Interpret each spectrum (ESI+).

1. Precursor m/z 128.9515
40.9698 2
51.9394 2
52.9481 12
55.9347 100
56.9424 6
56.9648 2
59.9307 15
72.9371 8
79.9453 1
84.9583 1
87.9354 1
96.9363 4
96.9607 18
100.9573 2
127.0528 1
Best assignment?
Reads as inorganic or metal-containing ion.

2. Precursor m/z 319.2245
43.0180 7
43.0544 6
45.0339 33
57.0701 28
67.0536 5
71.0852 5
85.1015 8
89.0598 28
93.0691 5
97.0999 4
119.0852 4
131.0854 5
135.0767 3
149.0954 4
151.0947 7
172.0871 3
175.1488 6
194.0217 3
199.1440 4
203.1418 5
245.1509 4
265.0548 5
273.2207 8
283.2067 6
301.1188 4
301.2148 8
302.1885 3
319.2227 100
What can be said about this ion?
Ion formula probably C18H32NaO3+.
Peak formulas, by exact mass: 319.2227 precursor | 245.1509 C14H22NaO2+ (C4H10O lost) | 149.0954 C10H13O+ (C8H19NaO2 lost) | 131.0854 C10H11+ (C8H21NaO3 lost) | 119.0852 C9H11+ | 93.0691 C7H9+ | 85.1015 C6H13+ | 71.0852 C5H11+ | 67.0536 C5H7+ | 57.0701 C4H9+ | 45.0339 C2H5O+ | 43.0544 C3H7+ | 43.0180 C2H3O+

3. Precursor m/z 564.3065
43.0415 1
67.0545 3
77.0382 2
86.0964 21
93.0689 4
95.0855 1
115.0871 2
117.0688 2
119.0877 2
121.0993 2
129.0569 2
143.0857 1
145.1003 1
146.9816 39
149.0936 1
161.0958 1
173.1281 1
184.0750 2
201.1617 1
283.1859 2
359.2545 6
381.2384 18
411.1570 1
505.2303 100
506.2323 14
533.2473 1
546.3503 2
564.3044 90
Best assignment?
A weak lead: LPC 20:5, C28H48NO7P, [M+Na]+.
Peak formulas, by exact mass: 564.3044 precursor | 505.2303 C25H39NaO7P+ (C3H9N lost) | 359.2545 C21H36NaO3+ | 146.9816 C2H5NaO4P+ | 86.0964 C5H12N+

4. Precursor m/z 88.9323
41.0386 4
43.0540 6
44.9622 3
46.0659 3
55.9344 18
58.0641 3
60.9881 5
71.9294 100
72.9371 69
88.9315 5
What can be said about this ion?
Reads as inorganic or metal-containing ion.

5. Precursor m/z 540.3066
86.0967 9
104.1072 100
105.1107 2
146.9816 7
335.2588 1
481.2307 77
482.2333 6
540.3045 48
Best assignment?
Likely formula C26H48NO7P ([M+Na]+, ion C26H48NNaO7P+). Likely class: Glycerophospholipids.
Peak formulas, by exact mass: 540.3045 precursor | 481.2307 C23H39NaO7P+ (C3H9N lost) | 146.9816 C2H5NaO4P+ | 104.1072 C5H14NO+ | 86.0967 C5H12N+

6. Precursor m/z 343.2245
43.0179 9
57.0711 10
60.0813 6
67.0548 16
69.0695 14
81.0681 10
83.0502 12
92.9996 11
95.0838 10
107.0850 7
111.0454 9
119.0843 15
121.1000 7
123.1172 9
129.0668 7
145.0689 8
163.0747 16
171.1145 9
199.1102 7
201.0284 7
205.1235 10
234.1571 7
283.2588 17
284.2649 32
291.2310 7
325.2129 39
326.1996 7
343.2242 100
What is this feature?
Ion formula probably C20H32NaO3+.
Peak formulas, by exact mass: 343.2242 precursor | 325.2129 C20H30NaO2+ (H2O lost) | 291.2310 C19H31O2+ (CHNaO lost) | 163.0747 C10H11O2+ (C10H21NaO lost) | 123.1172 C9H15+ | 121.1000 C9H13+ | 119.0843 C9H11+ | 107.0850 C8H11+ | 69.0695 C5H9+ | 67.0548 C5H7+ | 43.0179 C2H3O+

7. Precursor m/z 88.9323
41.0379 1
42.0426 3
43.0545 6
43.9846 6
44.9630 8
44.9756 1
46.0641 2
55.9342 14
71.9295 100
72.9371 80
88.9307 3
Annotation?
Reads as inorganic or metal-containing ion.

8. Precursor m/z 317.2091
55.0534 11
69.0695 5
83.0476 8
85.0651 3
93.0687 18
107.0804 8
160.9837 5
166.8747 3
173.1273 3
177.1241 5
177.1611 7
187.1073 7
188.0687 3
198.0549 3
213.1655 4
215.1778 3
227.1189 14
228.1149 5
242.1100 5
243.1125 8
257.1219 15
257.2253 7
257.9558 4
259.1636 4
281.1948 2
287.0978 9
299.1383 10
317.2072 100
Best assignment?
The ion is C18H30NaO3+. Another ion of the same compound would help confirm this.

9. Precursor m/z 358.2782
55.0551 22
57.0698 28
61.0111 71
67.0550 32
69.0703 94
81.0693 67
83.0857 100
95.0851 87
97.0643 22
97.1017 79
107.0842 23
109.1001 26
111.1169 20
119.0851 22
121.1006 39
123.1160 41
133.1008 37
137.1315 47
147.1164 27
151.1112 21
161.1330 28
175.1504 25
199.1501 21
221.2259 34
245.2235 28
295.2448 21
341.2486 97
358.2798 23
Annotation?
Candidate ion formulas, none certain: C20H40NO2S+ (85% of fragment height). Top candidate: [M+H]+ of C20H39NO2S. Assuming C20H40NO2S+: fragments: 341.2486 C20H37O2S+, 295.2448 C19H35S+, 221.2259 C16H29+, 199.1501 C12H23S+, 175.1504 C10H23S+, 161.1330 C12H17+, 151.1112 C10H15O+, 147.1164 C11H15+, 137.1315 C10H17+, 133.1008 C10H13+, 123.1160 C9H15+, 121.1006 C9H13+, 119.0851 C9H11+, 111.1169 C8H15+, 109.1001 C8H13+, 97.1017 C7H13+, 97.0643 C6H9O+, 95.0851 C7H11+, 83.0857 C6H11+, 81.0693 C6H9+, 69.0703 C5H9+, 67.0550 C5H7+, 61.0111 C2H5S+, 57.0698 C4H9+, 55.0551 C4H7+. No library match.

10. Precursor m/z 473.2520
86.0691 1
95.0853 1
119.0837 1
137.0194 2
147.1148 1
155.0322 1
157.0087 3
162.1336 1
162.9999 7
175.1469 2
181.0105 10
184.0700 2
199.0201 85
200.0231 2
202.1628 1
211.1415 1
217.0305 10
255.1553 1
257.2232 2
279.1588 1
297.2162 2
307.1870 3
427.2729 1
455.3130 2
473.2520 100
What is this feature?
Likely formula C25H38O7 ([M+Na]+, ion C25H38NaO7+).
Peak formulas, by exact mass: 473.2520 precursor | 217.0305 C6H10NaO7+ | 199.0201 C6H8NaO6+ | 181.0105 C6H6NaO5+ | 162.9999 C6H4NaO4+
Candidates for C25H38O7 [M+Na]+, with the chance of each: 0.50 CC12C=CCC1C1CCC3CC(OC4OC(C(=O)O)C(O)C(O)C4O)CCC3(C)C1CC2 | 0.50 something else

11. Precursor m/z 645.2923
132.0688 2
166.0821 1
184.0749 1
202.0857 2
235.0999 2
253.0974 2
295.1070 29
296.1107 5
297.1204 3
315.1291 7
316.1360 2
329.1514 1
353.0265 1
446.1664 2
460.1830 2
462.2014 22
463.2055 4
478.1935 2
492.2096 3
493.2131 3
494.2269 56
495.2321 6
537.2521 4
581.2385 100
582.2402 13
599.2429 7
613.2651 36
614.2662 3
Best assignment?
Ion formula probably C35H41N4O8+.
Peak formulas, by exact mass: 613.2651 C34H37N4O7+ (CH4O lost) | 581.2385 C33H33N4O6+ (C2H8O2 lost) | 494.2269 C27H32N3O6+ (C8H9NO2 lost) | 462.2014 C26H28N3O5+ (C9H13NO3 lost) | 315.1291 C12H19N4O6+ | 295.1070 C17H15N2O3+

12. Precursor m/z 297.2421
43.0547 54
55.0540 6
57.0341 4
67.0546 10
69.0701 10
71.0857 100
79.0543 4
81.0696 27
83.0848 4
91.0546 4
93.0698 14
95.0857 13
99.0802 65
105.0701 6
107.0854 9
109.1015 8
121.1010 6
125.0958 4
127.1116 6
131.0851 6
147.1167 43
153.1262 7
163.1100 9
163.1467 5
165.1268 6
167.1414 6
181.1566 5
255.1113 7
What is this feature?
Likely formula C18H32O3 ([M+H]+, ion C18H33O3+). Likely class: Fatty Acyls.
Peak formulas, by exact mass: 165.1268 C11H17O+ (C7H16O2 lost) | 153.1262 C10H17O+ (C8H16O2 lost) | 147.1167 C11H15+ (C7H18O3 lost) | 131.0851 C10H11+ (C8H22O3 lost) | 127.1116 C8H15O+ (C10H18O2 lost) | 125.0958 C8H13O+ (C10H20O2 lost) | 121.1010 C9H13+ (C9H20O3 lost) | 109.1015 C8H13+ (C10H20O3 lost) | 107.0854 C8H11+ (C10H22O3 lost) | 105.0701 C8H9+ (C10H24O3 lost) | 99.0802 C6H11O+ (C12H22O2 lost) | 95.0857 C7H11+ | 93.0698 C7H9+ | 91.0546 C7H7+ | 83.0848 C6H11+ | 81.0696 C6H9+ | 79.0543 C6H7+ | 71.0857 C5H11+ | 69.0701 C5H9+ | 67.0546 C5H7+ | 57.0341 C3H5O+ | 55.0540 C4H7+ | 43.0547 C3H7+

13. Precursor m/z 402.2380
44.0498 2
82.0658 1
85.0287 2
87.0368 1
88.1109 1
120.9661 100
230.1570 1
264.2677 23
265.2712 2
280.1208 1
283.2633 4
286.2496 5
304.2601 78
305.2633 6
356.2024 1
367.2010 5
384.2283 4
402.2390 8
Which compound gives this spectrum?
The ion is C18H38NNaO5P+.

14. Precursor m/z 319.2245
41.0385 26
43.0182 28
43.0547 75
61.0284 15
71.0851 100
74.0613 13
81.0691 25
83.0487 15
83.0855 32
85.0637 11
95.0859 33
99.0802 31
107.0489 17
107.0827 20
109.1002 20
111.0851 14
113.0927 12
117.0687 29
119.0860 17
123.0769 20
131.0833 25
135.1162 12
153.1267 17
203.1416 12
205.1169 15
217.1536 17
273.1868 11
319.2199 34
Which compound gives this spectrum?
Fragments with one fitting formula: 135.1162 C10H15+, 119.0860 C9H11+, 109.1002 C8H13+, 107.0489 C7H7O+, 99.0802 C6H11O+, 95.0859 C7H11+, 83.0855 C6H11+, 81.0691 C6H9+, 71.0851 C5H11+, 61.0284 C2H5O2+, 43.0547 C3H7+, 43.0182 C2H3O+, 41.0385 C3H5+. No confident formula. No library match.

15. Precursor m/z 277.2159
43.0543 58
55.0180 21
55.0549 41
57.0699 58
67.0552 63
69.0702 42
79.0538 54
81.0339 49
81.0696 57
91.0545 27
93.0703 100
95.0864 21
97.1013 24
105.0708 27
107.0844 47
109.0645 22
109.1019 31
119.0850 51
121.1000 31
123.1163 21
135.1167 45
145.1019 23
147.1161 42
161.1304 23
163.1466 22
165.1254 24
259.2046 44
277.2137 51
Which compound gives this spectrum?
Losses from the precursor: H2O to 259.2046. Fragments with one fitting formula: 147.1161 C11H15+, 135.1167 C10H15+, 123.1163 C9H15+, 119.0850 C9H11+, 109.0645 C7H9O+, 97.1013 C7H13+, 93.0703 C7H9+, 91.0545 C7H7+, 81.0696 C6H9+, 81.0339 C5H5O+, 79.0538 C6H7+, 69.0702 C5H9+, 57.0699 C4H9+, 55.0549 C4H7+, 55.0180 C3H3O+, 43.0543 C3H7+. Commonly read as 91.0545 (benzyl or tropylium), though other structures fit. No confident formula. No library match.

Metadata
Sample origin: Homo sapiens
Mass spectrometer: 6545 Q-TOF LC/MS
Study: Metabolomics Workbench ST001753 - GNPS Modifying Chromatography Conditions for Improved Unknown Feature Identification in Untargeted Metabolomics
Tags: GNPS
